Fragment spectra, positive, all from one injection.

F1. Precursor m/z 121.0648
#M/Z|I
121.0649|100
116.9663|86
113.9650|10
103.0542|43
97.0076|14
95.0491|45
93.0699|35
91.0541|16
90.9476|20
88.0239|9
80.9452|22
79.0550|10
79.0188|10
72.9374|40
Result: Ion formula probably C8H9O+. Observed at 4 s.

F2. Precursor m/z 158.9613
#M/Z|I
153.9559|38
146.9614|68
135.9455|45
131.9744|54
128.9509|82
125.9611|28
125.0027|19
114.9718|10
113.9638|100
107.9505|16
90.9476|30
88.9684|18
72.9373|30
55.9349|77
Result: Likely inorganic or metal-containing ion. Observed at 6 s.

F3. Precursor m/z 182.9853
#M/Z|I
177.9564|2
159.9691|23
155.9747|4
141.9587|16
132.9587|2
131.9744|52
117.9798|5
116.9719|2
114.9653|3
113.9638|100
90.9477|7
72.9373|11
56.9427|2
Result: Likely inorganic or metal-containing ion. Observed at 6 s.

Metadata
Species: Mus musculus
MS platform: Q-Exactive
Preparation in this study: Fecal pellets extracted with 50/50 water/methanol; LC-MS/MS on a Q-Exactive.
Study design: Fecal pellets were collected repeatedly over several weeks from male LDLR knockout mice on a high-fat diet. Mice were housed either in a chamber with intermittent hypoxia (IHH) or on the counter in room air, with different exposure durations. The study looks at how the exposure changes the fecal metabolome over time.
Extract: 50/50 water/methanol
Time: collection 1
Dose: 4 weeks
Latitude and longitude as deposited: 32.84 N, 117.26 W
Setting: On counter
Treatment: room air control
Material: feces
Medium: high-fat diet
Cage: 12
Genotype: LDLR knockout
Title: Mouse Fecal Metabolites
MassIVE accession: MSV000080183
